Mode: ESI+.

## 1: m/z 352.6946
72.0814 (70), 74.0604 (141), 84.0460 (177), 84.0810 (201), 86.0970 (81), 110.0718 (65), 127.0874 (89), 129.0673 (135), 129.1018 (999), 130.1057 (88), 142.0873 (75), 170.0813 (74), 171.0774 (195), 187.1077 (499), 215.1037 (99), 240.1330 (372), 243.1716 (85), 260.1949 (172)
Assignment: Low-mass fragments fit 142.0873 C7H12NO2+, 127.0874 C6H11N2O+, 86.0970 C5H12N+, 84.0810 C5H10N+, 74.0604 C3H8NO+, 72.0814 C4H10N+. RT = 3.0 min

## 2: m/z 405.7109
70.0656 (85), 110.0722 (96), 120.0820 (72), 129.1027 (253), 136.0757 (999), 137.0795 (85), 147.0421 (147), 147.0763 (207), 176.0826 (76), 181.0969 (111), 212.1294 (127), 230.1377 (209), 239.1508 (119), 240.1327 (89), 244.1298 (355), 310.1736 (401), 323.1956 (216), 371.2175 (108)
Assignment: Low-mass fragments fit 147.0763 C5H11N2O3+, 129.1027 C6H13N2O+, 120.0820 C8H10N+, 70.0656 C4H8N+. RT = 3.0 min

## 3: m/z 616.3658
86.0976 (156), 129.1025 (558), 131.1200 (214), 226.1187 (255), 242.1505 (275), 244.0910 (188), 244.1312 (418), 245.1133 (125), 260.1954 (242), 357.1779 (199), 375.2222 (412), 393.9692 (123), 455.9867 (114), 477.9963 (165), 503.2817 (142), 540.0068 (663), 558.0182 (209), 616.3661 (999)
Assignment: Tentative composition C27H50N7O9+. RT = 2.8 min.
Peaks: 616.3661: C27H50N7O9+ precursor | 503.2817: C21H39N6O8+ loss of C6H11NO | 375.2222: C11H31N6O8+ | 357.1779: C15H25N4O6+ | 245.1133: C10H17N2O5+ | 244.1312: C11H14N7+ | 242.1505: C11H20N3O3+ | 226.1187: C10H16N3O3+ | 129.1025: C6H13N2O+
Chance of each structure for C27H49N7O9 [M+H]+: 0.06 CC(C)CC(NC(=O)C(CCCCN)NC(=O)C(CC(=O)O)NC(=O)C(CC(C)C)NC(=O)C(N)CCC(N)=O)C(=O)O (in silico) | 0.05 CCC(C)C(NC(=O)C(CC(=O)O)NC(=O)C(N)CC(C)C)C(=O)NC(CCC(N)=O)C(=O)NC(CCCCN)C(=O)O | 0.89 not listed

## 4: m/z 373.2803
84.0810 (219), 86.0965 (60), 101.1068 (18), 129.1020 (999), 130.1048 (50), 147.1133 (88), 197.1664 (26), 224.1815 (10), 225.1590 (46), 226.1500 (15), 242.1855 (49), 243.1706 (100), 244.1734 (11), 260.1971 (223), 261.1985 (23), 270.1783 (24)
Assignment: Tentatively Lys-Ile-Leu, CCC(C)C(NC(=O)C(N)CCCCN)C(=O)NC(CC(C)C)C(=O)O or a related isomer (C18H36N4O4, [M+H]+). RT = 3.1 min.
Peaks: 260.1971: C12H26N3O3+ loss of C6H11NO | 243.1706: C12H23N2O3+ loss of C6H14N2O | 242.1855: C12H24N3O2+ loss of C6H13NO2 | 225.1590: C12H21N2O2+ loss of C6H16N2O2 | 147.1133: C6H15N2O2+ | 129.1020: C6H13N2O+ | 86.0965: C5H12N+ | 84.0810: C5H10N+

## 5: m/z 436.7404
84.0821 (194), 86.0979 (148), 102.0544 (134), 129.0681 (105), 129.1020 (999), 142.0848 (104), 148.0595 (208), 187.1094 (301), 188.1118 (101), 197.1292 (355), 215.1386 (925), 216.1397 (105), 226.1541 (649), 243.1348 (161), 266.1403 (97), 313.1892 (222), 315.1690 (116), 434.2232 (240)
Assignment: Low-mass fragments fit 102.0544 C4H8NO2+. RT = 2.9 min

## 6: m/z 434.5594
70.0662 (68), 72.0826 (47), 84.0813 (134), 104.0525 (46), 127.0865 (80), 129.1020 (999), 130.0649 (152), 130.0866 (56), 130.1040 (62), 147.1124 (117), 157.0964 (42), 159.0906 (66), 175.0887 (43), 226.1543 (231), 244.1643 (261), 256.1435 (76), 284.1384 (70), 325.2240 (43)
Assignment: Low-mass fragments fit 147.1124 C6H15N2O2+, 130.0649 C9H8N+, 84.0813 C5H10N+, 70.0662 C4H8N+. RT = 3.2 min

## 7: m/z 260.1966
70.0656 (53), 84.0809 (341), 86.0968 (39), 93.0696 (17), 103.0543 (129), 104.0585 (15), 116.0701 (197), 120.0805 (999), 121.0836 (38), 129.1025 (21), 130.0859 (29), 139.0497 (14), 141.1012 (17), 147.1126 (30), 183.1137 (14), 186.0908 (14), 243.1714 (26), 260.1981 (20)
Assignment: Composition C12H26N3O3+; not identified further. Likely class: Carboxylic acids and derivatives. This scan alone may not settle the call. RT = 3.1 min.
Peaks: 260.1981: C12H26N3O3+ precursor | 120.0805: C8H10N+ loss of C4H16N2O3 | 116.0701: C5H10NO2+ loss of C7H16N2O | 103.0543: C8H7+ loss of C4H19N3O3 | 84.0809: C5H10N+ loss of C7H16N2O3 | 70.0656: C4H8N+ loss of C8H18N2O3

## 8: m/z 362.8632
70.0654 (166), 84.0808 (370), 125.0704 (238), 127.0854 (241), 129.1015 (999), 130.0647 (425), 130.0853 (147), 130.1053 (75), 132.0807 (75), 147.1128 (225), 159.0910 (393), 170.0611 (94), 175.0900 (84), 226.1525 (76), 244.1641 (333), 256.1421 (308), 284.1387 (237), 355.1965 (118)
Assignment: Low-mass fragments fit 147.1128 C6H15N2O2+, 132.0807 C9H10N+, 130.0647 C9H8N+, 84.0808 C5H10N+, 70.0654 C4H8N+. RT = 3.1 min

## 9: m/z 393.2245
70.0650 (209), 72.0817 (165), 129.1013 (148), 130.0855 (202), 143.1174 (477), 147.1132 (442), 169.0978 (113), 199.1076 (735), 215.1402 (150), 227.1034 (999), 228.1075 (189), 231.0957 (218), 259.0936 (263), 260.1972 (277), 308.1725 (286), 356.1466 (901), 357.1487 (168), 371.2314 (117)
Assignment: Low-mass fragments fit 147.1132 C6H15N2O2+, 72.0817 C4H10N+, 70.0650 C4H8N+. RT = 2.6 min

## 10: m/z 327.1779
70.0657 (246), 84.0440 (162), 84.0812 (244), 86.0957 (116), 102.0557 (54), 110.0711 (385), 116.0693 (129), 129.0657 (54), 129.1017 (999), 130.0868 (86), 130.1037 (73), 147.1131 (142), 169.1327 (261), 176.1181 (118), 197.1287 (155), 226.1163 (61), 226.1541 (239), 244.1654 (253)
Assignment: Mass differences fit C6H12O6 to 147.1131. Low-mass fragments fit 147.1131 C6H15N2O2+, 130.0868 C6H12NO2+, 129.0657 C5H9N2O2+, 110.0711 C5H8N3+, 102.0557 C4H8NO2+, 86.0957 C5H12N+, 84.0812 C5H10N+, 84.0440 C4H6NO+, 70.0657 C4H8N+. Ranked ion formulas (unconfirmed): C13H23N6O4+ (94% of fragment height). RT = 3.1 min

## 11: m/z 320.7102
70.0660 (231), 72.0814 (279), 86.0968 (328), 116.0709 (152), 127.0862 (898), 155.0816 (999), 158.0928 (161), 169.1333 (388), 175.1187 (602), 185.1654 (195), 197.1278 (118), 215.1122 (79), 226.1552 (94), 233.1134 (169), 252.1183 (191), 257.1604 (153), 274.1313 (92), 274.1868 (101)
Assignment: Low-mass fragments fit 116.0709 C5H10NO2+, 86.0968 C5H12N+, 72.0814 C4H10N+, 70.0660 C4H8N+. RT = 3.1 min

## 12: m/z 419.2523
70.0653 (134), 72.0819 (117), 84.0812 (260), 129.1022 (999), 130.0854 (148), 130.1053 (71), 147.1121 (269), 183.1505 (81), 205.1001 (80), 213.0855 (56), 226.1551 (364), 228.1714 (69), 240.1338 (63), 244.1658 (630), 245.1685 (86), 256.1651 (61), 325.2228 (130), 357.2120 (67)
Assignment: Low-mass fragments fit 84.0812 C5H10N+, 70.0653 C4H8N+. RT = 3.1 min

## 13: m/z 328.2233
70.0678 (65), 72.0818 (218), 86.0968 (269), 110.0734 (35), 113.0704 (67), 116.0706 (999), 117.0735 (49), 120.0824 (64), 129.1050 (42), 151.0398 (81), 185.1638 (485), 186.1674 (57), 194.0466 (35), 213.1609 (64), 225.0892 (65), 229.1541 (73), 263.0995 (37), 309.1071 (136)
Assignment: Tentatively Leu-Val-Pro, CC(C)CC(N)C(=O)NC(C(=O)N1CCCC1C(=O)O)C(C)C or a related isomer (C16H29N3O4, [M+H]+). Likely class: Carboxylic acids and derivatives. RT = 2.9 min.
Peaks: 229.1541: C11H21N2O3+ loss of C5H9NO | 213.1609: C11H21N2O2+ loss of C5H9NO2 | 151.0398: C8H7O3+ loss of C8H23N3O | 116.0706: C5H10NO2+ | 113.0704: C5H9N2O+ | 86.0968: C5H12N+ | 72.0818: C4H10N+
Chance of each structure for C16H29N3O4 [M+H]+: 0.10 Ile-Val-Pro, CCC(C)C(N)C(=O)NC(C(=O)N1CCCC1C(=O)O)C(C)C | 0.08 Val-Ile-Pro, CCC(C)C(NC(=O)C(N)C(C)C)C(=O)N1CCCC1C(=O)O | 0.06 Leu-Val-Pro, CC(C)CC(N)C(=O)NC(C(=O)N1CCCC1C(=O)O)C(C)C | 0.04 Val-Leu-Pro, CC(C)CC(NC(=O)C(N)C(C)C)C(=O)N1CCCC1C(=O)O | 0.72 not listed

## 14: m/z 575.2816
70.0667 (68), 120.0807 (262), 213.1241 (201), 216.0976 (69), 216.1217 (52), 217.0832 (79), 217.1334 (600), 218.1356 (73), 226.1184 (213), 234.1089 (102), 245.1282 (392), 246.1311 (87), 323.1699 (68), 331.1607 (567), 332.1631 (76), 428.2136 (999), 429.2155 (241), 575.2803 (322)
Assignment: Likely NC(=O)CCC(NC(=O)C1CCCN1C(=O)C1CCCN1C(=O)C(N)Cc1ccccc1)C(=O)NC(CO)C(=O)O or a close isomer (C27H38N6O8, [M+H]+). Likely class: Polypeptides. RT = 3.0 min.
Peaks: 575.2803: C27H39N6O8+ precursor | 428.2136: C18H30N5O7+ loss of C9H9NO | 331.1607: C13H23N4O6+ | 245.1282: C14H17N2O2+ | 234.1089: C8H16N3O5+ | 226.1184: C10H16N3O3+ | 217.1334: C13H17N2O+ | 216.0976: C8H14N3O4+ | 213.1241: C10H17N2O3+ | 120.0807: C8H10N+
Chance of each structure for C27H38N6O8 [M+H]+: 0.76 NC(=O)CCC(NC(=O)C1CCCN1C(=O)C1CCCN1C(=O)C(N)Cc1ccccc1)C(=O)NC(CO)C(=O)O | 0.24 not listed

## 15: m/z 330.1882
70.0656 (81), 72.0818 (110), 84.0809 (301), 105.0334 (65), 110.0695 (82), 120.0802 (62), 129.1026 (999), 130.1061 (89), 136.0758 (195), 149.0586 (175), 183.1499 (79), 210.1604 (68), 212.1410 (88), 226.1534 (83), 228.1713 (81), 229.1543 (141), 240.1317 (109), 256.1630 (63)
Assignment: Low-mass fragments fit 120.0802 C8H10N+, 84.0809 C5H10N+, 72.0818 C4H10N+, 70.0656 C4H8N+. RT = 3.1 min

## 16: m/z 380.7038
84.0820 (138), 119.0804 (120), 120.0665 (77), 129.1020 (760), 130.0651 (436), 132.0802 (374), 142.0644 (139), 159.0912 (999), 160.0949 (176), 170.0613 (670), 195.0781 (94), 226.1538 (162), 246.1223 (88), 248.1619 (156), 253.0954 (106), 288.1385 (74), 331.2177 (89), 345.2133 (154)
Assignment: Low-mass fragments fit 159.0912 C10H11N2+, 132.0802 C9H10N+, 130.0651 C9H8N+, 120.0665 C4H10NO3+. RT = 2.8 min

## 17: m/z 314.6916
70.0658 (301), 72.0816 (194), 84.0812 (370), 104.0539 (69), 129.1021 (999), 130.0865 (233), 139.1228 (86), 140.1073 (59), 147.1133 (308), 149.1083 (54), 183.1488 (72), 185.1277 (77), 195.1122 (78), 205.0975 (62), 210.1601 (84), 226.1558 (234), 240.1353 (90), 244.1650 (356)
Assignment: Low-mass fragments fit 84.0812 C5H10N+, 72.0816 C4H10N+, 70.0658 C4H8N+. RT = 3.1 min

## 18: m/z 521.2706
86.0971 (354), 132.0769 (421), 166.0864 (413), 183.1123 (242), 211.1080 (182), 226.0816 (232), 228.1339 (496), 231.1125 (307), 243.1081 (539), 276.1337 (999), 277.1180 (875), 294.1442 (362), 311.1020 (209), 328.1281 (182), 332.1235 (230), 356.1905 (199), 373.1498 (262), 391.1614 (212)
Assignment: Low-mass fragments fit 86.0971 C5H12N+. RT = 3.1 min

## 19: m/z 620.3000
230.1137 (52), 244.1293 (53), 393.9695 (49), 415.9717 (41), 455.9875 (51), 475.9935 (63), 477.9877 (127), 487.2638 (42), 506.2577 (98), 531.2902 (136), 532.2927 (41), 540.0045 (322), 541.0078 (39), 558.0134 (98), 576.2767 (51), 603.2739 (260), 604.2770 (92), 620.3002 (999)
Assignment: Composition C26H43N7NaO9+; not identified further. Another ion of the same compound would help confirm this. RT = 3.1 min

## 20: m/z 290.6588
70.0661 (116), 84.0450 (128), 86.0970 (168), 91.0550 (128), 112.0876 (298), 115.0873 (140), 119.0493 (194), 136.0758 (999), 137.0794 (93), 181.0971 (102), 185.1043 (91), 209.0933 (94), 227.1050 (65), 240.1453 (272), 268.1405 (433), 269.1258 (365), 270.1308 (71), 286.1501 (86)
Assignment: Low-mass fragments fit 86.0970 C5H12N+, 84.0450 C4H6NO+, 70.0661 C4H8N+. RT = 2.7 min

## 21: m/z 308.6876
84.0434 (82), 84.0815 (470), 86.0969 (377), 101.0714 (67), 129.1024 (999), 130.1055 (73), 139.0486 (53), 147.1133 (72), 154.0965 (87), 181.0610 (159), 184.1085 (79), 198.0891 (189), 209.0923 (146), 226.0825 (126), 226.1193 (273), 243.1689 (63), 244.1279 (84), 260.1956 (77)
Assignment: Low-mass fragments fit 101.0714 C4H9N2O+, 86.0969 C5H12N+, 84.0815 C5H10N+. RT = 2.8 min

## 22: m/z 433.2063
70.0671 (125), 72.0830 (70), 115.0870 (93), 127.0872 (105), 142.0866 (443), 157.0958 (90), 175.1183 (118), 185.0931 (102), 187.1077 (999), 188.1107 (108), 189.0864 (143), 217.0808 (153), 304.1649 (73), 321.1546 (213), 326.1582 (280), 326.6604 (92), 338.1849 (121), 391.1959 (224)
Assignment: Mass differences fit C2H2O to 391.1959. Low-mass fragments fit 127.0872 C6H11N2O+, 115.0870 C5H11N2O+. RT = 3.0 min

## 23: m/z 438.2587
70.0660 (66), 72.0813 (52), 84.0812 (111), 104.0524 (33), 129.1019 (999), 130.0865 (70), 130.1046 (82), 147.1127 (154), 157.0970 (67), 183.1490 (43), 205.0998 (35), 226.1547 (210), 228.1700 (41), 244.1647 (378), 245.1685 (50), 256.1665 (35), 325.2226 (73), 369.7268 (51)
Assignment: Low-mass fragments fit 147.1127 C6H15N2O2+, 84.0812 C5H10N+, 72.0813 C4H10N+, 70.0660 C4H8N+. RT = 3.2 min

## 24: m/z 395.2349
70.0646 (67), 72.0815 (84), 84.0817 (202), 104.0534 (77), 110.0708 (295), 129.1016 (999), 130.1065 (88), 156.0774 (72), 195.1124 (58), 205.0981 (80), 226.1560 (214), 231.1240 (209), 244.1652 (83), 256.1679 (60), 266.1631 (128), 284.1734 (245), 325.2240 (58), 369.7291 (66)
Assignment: Low-mass fragments fit 110.0708 C5H8N3+, 84.0817 C5H10N+, 72.0815 C4H10N+, 70.0646 C4H8N+. RT = 2.9 min

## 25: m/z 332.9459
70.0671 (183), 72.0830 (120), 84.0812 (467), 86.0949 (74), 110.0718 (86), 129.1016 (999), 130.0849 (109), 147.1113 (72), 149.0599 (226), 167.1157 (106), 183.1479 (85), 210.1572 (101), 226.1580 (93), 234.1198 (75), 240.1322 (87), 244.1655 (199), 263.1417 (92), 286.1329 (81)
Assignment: Low-mass fragments fit 84.0812 C5H10N+. RT = 3.0 min

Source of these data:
Source given for the study: food metagenome
Mass spectrometer: maXis
Study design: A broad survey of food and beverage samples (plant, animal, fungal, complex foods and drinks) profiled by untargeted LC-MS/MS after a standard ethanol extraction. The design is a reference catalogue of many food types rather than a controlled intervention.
Setting: solid material, frozen
Material: Cheese_goat_semi_hard_or_soft
Extract: ethanol-water (19:1)
Method: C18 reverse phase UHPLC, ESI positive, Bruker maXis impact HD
Project: GFOP - Food - Beverage - Data set 1
Tags: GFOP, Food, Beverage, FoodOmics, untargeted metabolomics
